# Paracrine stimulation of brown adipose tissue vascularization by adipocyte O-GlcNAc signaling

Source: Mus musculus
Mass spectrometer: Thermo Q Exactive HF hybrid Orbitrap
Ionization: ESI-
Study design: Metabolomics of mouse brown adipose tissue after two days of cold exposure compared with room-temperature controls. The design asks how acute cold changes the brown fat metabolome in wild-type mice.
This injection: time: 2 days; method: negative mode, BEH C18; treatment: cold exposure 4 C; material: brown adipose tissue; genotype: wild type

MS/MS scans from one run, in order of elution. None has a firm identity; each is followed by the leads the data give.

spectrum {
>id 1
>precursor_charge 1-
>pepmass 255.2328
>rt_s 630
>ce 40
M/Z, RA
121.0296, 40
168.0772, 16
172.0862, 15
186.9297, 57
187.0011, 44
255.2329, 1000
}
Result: Ion formula probably C16H31O2-. This scan alone may not settle the call.

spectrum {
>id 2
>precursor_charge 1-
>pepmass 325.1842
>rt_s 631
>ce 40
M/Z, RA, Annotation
79.9570, 11, 
111.1252, 9, 
122.9726, 9, 
141.8976, 9, 
170.0038, 9, 
183.0122, 435, C8H7O3S-
184.0197, 14, 
197.0276, 24, C9H9O3S-
211.0435, 9, 
286.1077, 9, 
325.1843, 1000, C18H29O3S- (precursor)
}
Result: Tentatively 4-dodecan-6-ylbenzenesulfonic acid, CCCCCCC(CCCCC)c1ccc(S(=O)(=O)O)cc1 or a related isomer (C18H30O3S, [M-H]-). Class: Benzene and substituted derivatives. Estimated probability 0.52.
Structure candidates for C18H30O3S [M-H]-, most likely first: 4-dodecan-3-ylbenzenesulfonic acid, CCCCCCCCCC(CC)c1ccc(S(=O)(=O)O)cc1, p=30%; 4-dodecan-2-ylbenzenesulfonic acid, CCCCCCCCCCC(C)c1ccc(S(=O)(=O)O)cc1, p=9%; 4-dodecan-6-ylbenzenesulfonic acid, CCCCCCC(CCCCC)c1ccc(S(=O)(=O)O)cc1, p=3%; 4-(4,6,8-trimethylnonan-3-yl)benzenesulfonic acid, CCC(c1ccc(S(=O)(=O)O)cc1)C(C)CC(C)CC(C)C, p=3%; none of these, p=55%

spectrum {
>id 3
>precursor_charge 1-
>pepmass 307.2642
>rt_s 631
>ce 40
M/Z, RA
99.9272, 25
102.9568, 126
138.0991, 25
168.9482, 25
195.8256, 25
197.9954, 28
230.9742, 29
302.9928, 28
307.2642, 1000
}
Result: Ion formula probably C20H35O2-.
